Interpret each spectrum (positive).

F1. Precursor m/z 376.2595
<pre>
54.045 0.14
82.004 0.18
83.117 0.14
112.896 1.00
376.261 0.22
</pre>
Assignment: Best ion formula, uncertain: C21H34N3O3+. Another ion of the same compound would help confirm this. Some main peaks are unassigned, so the spectrum may be mixed. RT 13 s. Energy setting: 35.

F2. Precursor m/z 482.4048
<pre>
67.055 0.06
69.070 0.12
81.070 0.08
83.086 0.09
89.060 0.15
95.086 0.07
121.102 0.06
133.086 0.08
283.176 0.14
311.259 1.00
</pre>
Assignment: Best ion formula, uncertain: C25H56NO7+. This spectrum alone may not be enough to confirm it. Some main peaks are unassigned, so the spectrum may be mixed. RT 70 s. Energy setting: 35.

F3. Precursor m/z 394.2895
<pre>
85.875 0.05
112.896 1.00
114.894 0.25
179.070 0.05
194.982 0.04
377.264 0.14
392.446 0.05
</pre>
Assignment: Best ion formula, uncertain: C21H37N4O3+. The selected precursor is its M+1 isotope peak. The spectrum may be mixed. RT 12 s. Energy setting: 35.

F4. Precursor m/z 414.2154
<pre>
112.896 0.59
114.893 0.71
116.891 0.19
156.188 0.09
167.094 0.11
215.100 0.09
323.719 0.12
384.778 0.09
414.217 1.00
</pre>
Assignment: Best ion formula, uncertain: C21H33KN3O3+. Another ion of the same compound would help confirm this. Some main peaks are unassigned, so the spectrum may be mixed. RT 11 s. Energy setting: 35.

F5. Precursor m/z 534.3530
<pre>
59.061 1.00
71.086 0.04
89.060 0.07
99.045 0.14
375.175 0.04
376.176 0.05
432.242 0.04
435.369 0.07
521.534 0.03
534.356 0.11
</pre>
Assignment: Tentative formulas, best first: C29H48N3O6+ (score 0.10, explains 61%). RT 55 s. Energy setting: 35.

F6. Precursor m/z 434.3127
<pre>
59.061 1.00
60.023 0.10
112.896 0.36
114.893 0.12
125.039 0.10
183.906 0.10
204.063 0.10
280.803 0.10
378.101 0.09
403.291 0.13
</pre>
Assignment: Best ion formula, uncertain: C23H40N5O3+. Another ion of the same compound would help confirm this. RT 11 s. Energy setting: 35.
Peak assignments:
  59.061 C2H7N2+

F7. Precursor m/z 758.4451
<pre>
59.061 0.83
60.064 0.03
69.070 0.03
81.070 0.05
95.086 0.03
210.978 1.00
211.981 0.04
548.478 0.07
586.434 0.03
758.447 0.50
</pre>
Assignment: No annotation. RT 60 s. Energy setting: 35.

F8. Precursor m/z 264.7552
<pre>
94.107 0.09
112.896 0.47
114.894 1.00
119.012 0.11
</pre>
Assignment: Likely inorganic or metal-containing ion. RT 27 s. Energy setting: 35.

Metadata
Organism: Vibrio cholerae
Acquired on: Thermo Fusion Orbitrap
Run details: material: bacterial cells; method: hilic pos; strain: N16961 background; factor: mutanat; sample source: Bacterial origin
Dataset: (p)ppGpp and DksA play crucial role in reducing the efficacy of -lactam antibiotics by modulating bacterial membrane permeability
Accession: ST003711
